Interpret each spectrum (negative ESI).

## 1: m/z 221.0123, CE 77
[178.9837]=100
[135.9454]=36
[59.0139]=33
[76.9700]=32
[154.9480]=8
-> Likely inorganic or metal-containing ion. Observed at 10.2 min.

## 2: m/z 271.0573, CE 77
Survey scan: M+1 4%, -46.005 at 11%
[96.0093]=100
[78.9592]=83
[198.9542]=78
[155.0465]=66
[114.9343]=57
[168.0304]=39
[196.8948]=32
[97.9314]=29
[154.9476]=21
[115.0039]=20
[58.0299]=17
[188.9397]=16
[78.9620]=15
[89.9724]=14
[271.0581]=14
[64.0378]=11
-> The ion is C10H11N2O7-. Some main peaks are unassigned, so the spectrum may be mixed. Observed at 7.9 min.

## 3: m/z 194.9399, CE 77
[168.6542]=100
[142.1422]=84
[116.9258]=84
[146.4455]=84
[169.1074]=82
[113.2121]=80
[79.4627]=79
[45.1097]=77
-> Likely inorganic or metal-containing ion. A better scan would help confirm this. Observed at 12.0 min.

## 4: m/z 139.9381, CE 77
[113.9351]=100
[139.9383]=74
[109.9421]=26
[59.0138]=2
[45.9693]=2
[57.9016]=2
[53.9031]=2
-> Likely inorganic or metal-containing ion. Observed at 10.7 min.

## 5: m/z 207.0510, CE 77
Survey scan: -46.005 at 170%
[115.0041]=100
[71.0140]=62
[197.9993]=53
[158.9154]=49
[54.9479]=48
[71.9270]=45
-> The ion is C7H11O7-. Some main peaks are unassigned, so the spectrum may be mixed. Observed at 7.2 min.

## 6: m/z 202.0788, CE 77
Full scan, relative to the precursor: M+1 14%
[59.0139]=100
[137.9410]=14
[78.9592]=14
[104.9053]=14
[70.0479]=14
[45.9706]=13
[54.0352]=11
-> Formula: undetermined. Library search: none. Observed at 9.7 min.

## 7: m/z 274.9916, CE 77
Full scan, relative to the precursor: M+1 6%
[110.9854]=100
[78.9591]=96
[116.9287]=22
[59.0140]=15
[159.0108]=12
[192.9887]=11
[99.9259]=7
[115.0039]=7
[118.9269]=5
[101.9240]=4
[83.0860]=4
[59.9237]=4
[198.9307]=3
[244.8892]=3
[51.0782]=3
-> Likely inorganic or metal-containing ion. Observed at 7.6 min.

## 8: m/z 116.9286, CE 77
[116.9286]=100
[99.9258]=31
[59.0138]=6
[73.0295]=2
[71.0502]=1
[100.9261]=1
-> Formula: undetermined. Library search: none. Observed at 9.0 min.

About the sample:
Species: Mus musculus
Instrument: Thermo orbitrap exploris 240
Preparation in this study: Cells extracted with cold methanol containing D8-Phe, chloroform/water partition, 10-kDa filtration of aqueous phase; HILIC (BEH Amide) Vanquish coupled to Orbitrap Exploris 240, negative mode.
Material: differentiated brown adipocytes
Genotype: control (empty vector)
Treatment: unlabeled BCAA
This injection: chromatography: HILIC; ACQUITY UPLC BEH Amide (100 × 2.1mm, 1.7um)
Study: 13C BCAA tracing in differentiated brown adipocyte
